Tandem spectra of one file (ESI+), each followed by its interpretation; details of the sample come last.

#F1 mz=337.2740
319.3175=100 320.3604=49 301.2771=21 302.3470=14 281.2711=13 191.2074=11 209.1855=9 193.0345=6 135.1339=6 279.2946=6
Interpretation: Composition C21H37O3+; not identified further. A better scan would help confirm this. Some main peaks are unassigned, so the spectrum may be mixed. Retention time: 14.1 min.

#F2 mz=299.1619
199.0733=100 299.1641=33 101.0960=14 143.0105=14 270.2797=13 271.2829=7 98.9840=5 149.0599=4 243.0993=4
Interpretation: Tentatively Bis(2-butoxyethyl) hydrogen phosphate, CCCCOCCOP(=O)(O)OCCOCCCC (C12H27O6P, [M+H]+). Likely class: Organic phosphoric acids and derivatives. Confidence 0.52. Retention time: 14.1 min.
Possible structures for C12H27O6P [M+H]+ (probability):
0.52 Bis(2-butoxyethyl) hydrogen phosphate, CCCCOCCOP(=O)(O)OCCOCCCC
0.03 bis(1-butoxyethyl) hydrogen phosphate, CCCCOC(C)OP(=O)(O)OC(C)OCCCC
0.45 something else
Peaks:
299.1641 C12H28O6P+ precursor
199.0733 C6H16O5P+ (loss of C6H12O)
143.0105 C2H8O5P+ (loss of C10H20O)
101.0960 C6H13O+ (loss of C6H15O5P)
98.9840 H4O4P+

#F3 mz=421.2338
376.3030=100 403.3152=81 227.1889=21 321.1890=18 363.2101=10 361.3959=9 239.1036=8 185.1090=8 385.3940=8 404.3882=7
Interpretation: Composition C18H39NaO7P+; not identified further. A better scan would help confirm this. Some main peaks are unassigned, so the spectrum may be mixed. Retention time: 14.2 min.

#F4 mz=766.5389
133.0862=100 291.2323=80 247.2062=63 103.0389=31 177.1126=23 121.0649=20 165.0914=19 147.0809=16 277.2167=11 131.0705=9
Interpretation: Low-mass fragments fit 133.0862 C6H13O3+, 131.0705 C6H11O3+, 121.0649 C8H9O+, 103.0389 C4H7O3+. Retention time: 14.3 min.

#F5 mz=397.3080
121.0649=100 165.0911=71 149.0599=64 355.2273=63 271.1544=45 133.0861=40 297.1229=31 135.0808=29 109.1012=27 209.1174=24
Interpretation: Low-mass fragments fit 135.0808 C9H11O+, 133.0861 C6H13O3+, 121.0649 C8H9O+, 109.1012 C8H13+. Retention time: 14.9 min.

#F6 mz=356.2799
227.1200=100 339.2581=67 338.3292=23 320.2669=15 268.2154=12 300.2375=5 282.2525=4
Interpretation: Composition C20H38NO4+; not identified further. A better scan would help confirm this. Some main peaks are unassigned, so the spectrum may be mixed. Retention time: 15.0 min.

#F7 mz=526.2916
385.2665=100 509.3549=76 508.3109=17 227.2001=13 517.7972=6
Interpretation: Tentative composition C27H45NO7P+. Confidence 0.74. Retention time: 15.4 min.
Peaks:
227.2001 C14H27O2+

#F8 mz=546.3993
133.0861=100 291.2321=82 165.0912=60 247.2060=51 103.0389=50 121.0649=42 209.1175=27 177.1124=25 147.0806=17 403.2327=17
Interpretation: Tentatively CCCCCCCCCc1ccc(OCCOCCOCCOCCOCCOCCOCCO)cc1 or a related isomer (C29H52O8, [M+NH4]+). Confidence 0.51. Retention time: 15.5 min.
Possible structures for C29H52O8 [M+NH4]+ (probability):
0.21 CCCCCCCCCc1ccc(OCCOCCOCCOCCOCCOCCOCCO)cc1
0.17 CCCCCCC(C)(C)c1ccc(OCCOCCOCCOCCOCCOCCOCCO)cc1
0.62 something else
Peaks:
403.2327 C20H35O8+ (loss of C9H21N)
291.2321 C19H31O2+
247.2060 C17H27O+
209.1175 C12H17O3+
165.0912 C10H13O2+
147.0806 C10H11O+
121.0649 C8H9O+
103.0389 C4H7O3+

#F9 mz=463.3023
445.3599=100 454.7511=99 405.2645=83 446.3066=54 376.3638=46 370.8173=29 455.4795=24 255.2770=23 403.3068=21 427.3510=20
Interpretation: Tentative composition C25H44NaO6+. Another ion of the same compound would help confirm this. Some main peaks are unassigned, so the spectrum may be mixed. Retention time: 15.7 min.

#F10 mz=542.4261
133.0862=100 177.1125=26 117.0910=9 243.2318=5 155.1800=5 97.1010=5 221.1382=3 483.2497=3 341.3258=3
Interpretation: Low-mass fragments fit 133.0862 C6H13O3+, 117.0910 C6H13O2+. Retention time: 15.7 min.

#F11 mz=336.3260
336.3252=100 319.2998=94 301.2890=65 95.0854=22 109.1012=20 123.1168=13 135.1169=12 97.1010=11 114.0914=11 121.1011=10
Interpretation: Tentatively the lipid FA 22:2 amide (C22H41NO, [M+H]+). Confidence 0.81. Retention time: 15.8 min.
Peaks:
336.3252 C22H42NO+ precursor
319.2998 C22H39O+ (loss of NH3)
301.2890 C22H37+ (loss of H2O + NH3)
135.1169 C10H15+
123.1168 C9H15+
121.1011 C9H13+
114.0914 C6H12NO+
109.1012 C8H13+
97.1010 C7H13+
95.0854 C7H11+

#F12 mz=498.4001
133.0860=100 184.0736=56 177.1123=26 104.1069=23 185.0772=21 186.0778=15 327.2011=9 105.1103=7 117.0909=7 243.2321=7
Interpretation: Low-mass fragments fit 133.0860 C6H13O3+, 117.0909 C6H13O2+, 104.1069 C5H14NO+. Retention time: 16.2 min.

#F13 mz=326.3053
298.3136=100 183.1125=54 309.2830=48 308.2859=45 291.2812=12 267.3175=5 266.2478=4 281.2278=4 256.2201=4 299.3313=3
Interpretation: Composition C20H40NO2+; not identified further. A better scan would help confirm this. Retention time: 16.4 min.

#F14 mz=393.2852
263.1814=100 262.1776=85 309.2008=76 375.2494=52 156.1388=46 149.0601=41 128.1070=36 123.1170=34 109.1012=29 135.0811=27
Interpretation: Low-mass fragments fit 156.1388 C9H18NO+, 135.0811 C9H11O+, 128.1070 C7H14NO+, 123.1170 C9H15+, 109.1012 C8H13+. Retention time: 16.4 min.

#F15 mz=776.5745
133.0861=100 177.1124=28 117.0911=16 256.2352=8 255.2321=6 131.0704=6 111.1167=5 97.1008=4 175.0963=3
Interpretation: Tentatively CCCCCCCCCCCCOCCOCCOCCOCCOCCOCCOCCOCCOCCOCCOCCOCCOCCO or a related isomer (C38H78O14, [M+NH4]+). Likely class: Organooxygen compounds. Confidence 0.52. Retention time: 17.0 min.
Possible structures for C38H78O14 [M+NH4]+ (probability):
0.46 CCCCCCCCCCCCOCCOCCOCCOCCOCCOCCOCCOCCOCCOCCOCCOCCOCCO
0.54 something else
Peaks:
255.2321 C16H31O2+
177.1124 C8H17O4+
133.0861 C6H13O3+
131.0704 C6H11O3+
117.0911 C6H13O2+
111.1167 C8H15+
97.1008 C7H13+

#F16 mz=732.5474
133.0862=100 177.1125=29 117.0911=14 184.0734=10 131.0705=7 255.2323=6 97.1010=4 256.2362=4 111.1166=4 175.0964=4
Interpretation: Tentatively CCCCCCCCCCCCOCCOCCOCCOCCOCCOCCOCCOCCOCCOCCOCCOCCO or a related isomer (C36H74O13, [M+NH4]+). Likely class: Organooxygen compounds. Confidence 0.56. Retention time: 17.2 min.
Possible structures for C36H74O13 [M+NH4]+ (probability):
0.56 CCCCCCCCCCCCOCCOCCOCCOCCOCCOCCOCCOCCOCCOCCOCCOCCO
0.44 something else
Peaks:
255.2323 C16H31O2+
177.1125 C8H17O4+
133.0862 C6H13O3+
131.0705 C6H11O3+
117.0911 C6H13O2+
97.1010 C7H13+

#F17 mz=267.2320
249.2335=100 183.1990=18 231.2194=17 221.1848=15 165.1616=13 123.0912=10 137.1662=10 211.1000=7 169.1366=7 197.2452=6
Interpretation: Composition C17H31O2+; not identified further. A better scan would help confirm this. Some main peaks are unassigned, so the spectrum may be mixed. Retention time: 17.4 min.

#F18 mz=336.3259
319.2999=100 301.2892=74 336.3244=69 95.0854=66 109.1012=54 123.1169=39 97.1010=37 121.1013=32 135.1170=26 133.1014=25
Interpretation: Tentatively the lipid FA 22:2 amide (C22H41NO, [M+H]+). Confidence 0.80. Retention time: 17.6 min.
Peaks:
336.3244 C22H42NO+ precursor
319.2999 C22H39O+ (loss of NH3)
301.2892 C22H37+ (loss of H2O + NH3)
135.1170 C10H15+
133.1014 C10H13+
123.1169 C9H15+
121.1013 C9H13+
109.1012 C8H13+
97.1010 C7H13+
95.0854 C7H11+

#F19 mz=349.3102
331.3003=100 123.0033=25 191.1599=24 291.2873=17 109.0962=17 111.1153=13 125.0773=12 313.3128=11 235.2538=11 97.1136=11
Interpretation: Tentative composition C23H41O2+. Some main peaks are unassigned, so the spectrum may be mixed. Retention time: 17.6 min.

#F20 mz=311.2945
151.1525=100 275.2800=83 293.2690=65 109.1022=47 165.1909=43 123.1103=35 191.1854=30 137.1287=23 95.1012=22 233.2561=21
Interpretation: Tentative composition C20H39O2+. Some main peaks are unassigned, so the spectrum may be mixed. Retention time: 17.8 min.

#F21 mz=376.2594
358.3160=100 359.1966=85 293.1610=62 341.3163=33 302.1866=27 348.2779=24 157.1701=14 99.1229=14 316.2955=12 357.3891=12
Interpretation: Low-mass fragments fit 157.1701 C9H21N2+. Retention time: 17.9 min.

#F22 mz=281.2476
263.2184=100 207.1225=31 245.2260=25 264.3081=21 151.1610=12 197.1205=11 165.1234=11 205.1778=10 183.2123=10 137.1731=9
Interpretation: Tentative composition C18H33O2+. Some main peaks are unassigned, so the spectrum may be mixed. Retention time: 17.9 min.

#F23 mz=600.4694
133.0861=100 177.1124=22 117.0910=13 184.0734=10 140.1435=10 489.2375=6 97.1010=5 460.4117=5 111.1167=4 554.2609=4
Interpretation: [M+NH4]+ of C30H62O10; probably Polidocanol, CCCCCCCCCCCCOCCOCCOCCOCCOCCOCCOCCOCCOCCO or a near isomer. Likely class: Organooxygen compounds. Confidence 0.88. Retention time: 18.0 min.
Possible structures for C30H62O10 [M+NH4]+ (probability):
0.88 Polidocanol, CCCCCCCCCCCCOCCOCCOCCOCCOCCOCCOCCOCCOCCO
0.12 something else
Peaks:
184.0734 C9H12O4+•
177.1124 C8H17O4+
133.0861 C6H13O3+
117.0910 C6H13O2+
97.1010 C7H13+

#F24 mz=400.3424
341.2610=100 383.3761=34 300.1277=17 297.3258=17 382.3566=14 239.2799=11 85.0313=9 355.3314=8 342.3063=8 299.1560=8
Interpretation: Tentative composition C23H46NO4+. Some main peaks are unassigned, so the spectrum may be mixed. Retention time: 18.0 min.

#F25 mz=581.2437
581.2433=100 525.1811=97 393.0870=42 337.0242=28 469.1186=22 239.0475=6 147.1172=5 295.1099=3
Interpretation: Neutral losses: C4H8 to 525.1811. Low-mass fragments fit 147.1172 C11H15+. Retention time: 18.1 min.

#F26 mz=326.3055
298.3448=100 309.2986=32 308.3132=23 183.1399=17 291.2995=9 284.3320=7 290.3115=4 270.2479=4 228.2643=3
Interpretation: Composition C20H40NO2+; not identified further. A better scan would help confirm this. Some main peaks are unassigned, so the spectrum may be mixed. Retention time: 18.5 min.

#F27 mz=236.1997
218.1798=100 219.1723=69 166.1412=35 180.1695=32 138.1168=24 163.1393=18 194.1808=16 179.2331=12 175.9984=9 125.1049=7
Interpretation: Neutral losses: NH3 to 219.1723. Retention time: 18.7 min.

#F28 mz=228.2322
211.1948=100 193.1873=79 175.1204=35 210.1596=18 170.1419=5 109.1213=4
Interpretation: Tentative composition C14H30NO+. A better scan would help confirm this. Some main peaks are unassigned, so the spectrum may be mixed. Retention time: 18.9 min.

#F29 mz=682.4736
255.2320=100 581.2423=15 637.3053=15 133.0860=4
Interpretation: Formula candidates: C34H68NO12+ (score 0.18, explains 66%). Retention time: 19.3 min.

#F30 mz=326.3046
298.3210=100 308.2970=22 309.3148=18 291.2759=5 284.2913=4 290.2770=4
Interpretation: Tentative composition C20H40NO2+. A better scan would help confirm this. Some main peaks are unassigned, so the spectrum may be mixed. Retention time: 19.5 min.

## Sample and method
Source: Homo sapiens
Instrument: LTQ Orbitrap Velos
Time: 0 h
Method: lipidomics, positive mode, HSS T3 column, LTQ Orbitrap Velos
Treatment: mock infection
Material: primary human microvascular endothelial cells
Extract: MPLEx chloroform phase (lipids)
Project: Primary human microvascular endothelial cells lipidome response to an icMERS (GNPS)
Keywords: omics, lipidomics, MERS-CoV
MassIVE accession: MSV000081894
